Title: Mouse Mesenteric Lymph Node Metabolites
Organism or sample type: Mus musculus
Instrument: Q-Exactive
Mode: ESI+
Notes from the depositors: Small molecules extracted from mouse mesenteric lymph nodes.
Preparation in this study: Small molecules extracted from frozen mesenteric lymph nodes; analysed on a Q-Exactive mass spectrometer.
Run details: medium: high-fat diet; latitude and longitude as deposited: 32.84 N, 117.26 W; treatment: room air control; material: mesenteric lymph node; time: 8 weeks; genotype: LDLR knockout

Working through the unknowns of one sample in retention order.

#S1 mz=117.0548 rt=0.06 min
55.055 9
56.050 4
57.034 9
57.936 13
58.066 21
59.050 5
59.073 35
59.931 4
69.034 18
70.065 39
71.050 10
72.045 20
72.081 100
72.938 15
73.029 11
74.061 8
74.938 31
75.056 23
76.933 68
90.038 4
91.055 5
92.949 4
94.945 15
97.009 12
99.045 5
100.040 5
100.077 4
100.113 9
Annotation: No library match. No confident formula. Neutral losses: CH2O2 to 71.050. Small ions: 75.056 C2H7N2O+, 73.029 C3H5O2+, 72.045 C3H6NO+, 71.050 C4H7O+, 59.050 C3H7O+, 57.034 C3H5O+, 55.055 C4H7+.

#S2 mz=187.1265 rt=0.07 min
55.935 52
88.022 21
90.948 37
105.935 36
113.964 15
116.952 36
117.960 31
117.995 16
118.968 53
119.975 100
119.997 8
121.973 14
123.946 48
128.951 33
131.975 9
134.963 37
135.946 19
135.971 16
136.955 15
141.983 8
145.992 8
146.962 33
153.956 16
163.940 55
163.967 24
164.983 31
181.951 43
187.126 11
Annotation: Reads as inorganic or metal-containing ion. Estimated probability 0.80.

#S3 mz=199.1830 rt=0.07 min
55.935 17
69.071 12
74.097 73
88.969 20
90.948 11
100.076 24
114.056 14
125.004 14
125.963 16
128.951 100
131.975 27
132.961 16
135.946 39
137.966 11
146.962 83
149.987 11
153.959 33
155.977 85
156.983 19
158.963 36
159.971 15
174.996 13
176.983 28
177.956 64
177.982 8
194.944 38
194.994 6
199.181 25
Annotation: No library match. No confident formula. Small ions: 69.071 C5H9+.

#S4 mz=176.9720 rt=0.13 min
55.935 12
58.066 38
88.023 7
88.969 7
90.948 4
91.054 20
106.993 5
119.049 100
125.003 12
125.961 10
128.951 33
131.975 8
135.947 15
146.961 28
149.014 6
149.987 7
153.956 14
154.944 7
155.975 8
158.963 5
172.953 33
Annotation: Reads as inorganic or metal-containing ion. A better scan would help confirm this. Estimated probability 0.78.

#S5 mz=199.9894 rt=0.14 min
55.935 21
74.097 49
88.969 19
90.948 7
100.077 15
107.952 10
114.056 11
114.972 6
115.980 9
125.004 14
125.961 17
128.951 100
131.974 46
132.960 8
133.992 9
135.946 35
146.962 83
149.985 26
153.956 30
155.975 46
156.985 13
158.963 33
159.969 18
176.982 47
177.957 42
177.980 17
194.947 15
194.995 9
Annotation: Reads as inorganic or metal-containing ion. Estimated probability 0.80.

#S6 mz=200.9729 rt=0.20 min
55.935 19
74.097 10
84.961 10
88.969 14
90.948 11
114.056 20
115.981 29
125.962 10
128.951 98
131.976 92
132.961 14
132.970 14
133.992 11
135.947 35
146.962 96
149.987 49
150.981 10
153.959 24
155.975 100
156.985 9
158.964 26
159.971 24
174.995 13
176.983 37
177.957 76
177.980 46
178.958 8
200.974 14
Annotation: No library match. No confident formula.

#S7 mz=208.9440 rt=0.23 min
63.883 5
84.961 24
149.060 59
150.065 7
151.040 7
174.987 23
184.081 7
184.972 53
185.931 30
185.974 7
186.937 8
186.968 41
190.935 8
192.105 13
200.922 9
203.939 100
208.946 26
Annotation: Reads as inorganic or metal-containing ion. Estimated probability 0.80.

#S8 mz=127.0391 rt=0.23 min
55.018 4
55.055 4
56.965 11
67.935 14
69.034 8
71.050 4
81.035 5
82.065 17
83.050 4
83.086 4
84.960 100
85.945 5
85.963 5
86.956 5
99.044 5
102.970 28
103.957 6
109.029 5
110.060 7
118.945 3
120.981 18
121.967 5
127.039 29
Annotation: Ion formula probably C6H7O3+. Much of the strong signal is not assigned to this ion.

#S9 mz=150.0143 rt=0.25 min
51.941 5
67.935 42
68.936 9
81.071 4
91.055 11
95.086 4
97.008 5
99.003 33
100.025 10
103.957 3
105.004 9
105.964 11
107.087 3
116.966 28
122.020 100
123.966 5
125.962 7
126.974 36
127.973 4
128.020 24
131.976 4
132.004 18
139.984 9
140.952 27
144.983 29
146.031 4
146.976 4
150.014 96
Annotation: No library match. No confident formula. Neutral losses: H2O to 132.004, CO to 122.020.

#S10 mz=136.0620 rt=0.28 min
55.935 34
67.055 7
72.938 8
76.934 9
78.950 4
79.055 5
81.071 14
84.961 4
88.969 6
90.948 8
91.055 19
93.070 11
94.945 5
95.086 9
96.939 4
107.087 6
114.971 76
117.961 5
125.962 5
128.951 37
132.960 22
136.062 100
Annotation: Ion formula probably C5H6N5+. The call may need more than this one scan. Much of the strong signal is not assigned to this ion.

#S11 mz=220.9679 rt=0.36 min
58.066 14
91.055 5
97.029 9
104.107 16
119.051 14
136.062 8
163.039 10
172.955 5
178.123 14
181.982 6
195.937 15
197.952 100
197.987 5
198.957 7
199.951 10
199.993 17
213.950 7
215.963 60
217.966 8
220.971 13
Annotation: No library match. No confident formula.

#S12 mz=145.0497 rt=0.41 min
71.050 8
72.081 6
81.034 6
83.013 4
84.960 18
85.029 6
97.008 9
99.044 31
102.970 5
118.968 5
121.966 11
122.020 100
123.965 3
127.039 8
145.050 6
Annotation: Ion formula probably C6H9O4+. Much of the strong signal is not assigned to this ion.

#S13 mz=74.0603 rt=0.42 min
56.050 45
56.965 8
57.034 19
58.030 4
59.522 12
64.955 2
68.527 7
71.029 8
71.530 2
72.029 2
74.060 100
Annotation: Likely formula C3H7NO ([M+H]+, ion C3H8NO+). Estimated probability 0.99.
Structure candidates for C3H7NO [M+H]+, most likely first: Aminoacetone, CC(=O)CN 0.26 | Propanamide, CCC(N)=O 0.04 | 3-Aminopropanal, NCCC=O 0.03 | other 0.67
Annotated peaks: 74.060: C3H8NO+ precursor | 58.030: C2H4NO+ loss of CH4 | 57.034: C3H5O+ loss of NH3 | 56.050: C3H6N+ loss of H2O

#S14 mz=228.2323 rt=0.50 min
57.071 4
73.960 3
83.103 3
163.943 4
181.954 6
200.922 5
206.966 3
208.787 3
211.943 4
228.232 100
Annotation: Reads as inorganic or metal-containing ion. A better scan would help confirm this. Estimated probability 0.78.

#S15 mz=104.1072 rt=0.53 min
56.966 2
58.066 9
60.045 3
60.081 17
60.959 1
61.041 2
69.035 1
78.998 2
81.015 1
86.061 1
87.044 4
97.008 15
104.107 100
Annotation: [M]+ of C5H14NO; probably Choline, C[N+](C)(C)CCO or a near isomer. Class: Organonitrogen compounds. Estimated probability 0.72.
Structure candidates for C5H14NO [M]+, most likely first: Choline, C[N+](C)(C)CCO 0.46 | other 0.54
Annotated peaks: 104.107: C5H14NO+ precursor | 60.081: C3H10N+ loss of C2H4O | 60.045: C2H6NO+ loss of C3H8 | 58.066: C3H8N+ loss of C2H6O

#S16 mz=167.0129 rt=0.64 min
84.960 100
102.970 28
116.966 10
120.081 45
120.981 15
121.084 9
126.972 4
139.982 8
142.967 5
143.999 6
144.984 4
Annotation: Reads as inorganic or metal-containing ion. Estimated probability 0.80.

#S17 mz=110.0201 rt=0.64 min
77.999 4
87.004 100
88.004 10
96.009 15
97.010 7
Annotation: Probably not a sample metabolite as such: magnesium adduct ion, MgC2H4N3O+. A better scan would help confirm this. Estimated probability 0.89.

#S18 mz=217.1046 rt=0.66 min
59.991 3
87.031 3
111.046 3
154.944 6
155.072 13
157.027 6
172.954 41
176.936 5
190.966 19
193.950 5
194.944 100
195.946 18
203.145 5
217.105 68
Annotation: Reads as inorganic or metal-containing ion. Estimated probability 0.80.

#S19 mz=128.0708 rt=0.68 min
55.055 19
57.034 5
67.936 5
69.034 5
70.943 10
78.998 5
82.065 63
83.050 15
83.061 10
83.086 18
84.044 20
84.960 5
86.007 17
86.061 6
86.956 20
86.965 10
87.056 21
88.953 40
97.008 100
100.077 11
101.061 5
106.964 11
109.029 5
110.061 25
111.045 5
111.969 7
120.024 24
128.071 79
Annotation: Ion formula probably C6H10NO2+. The call may need more than this one scan.
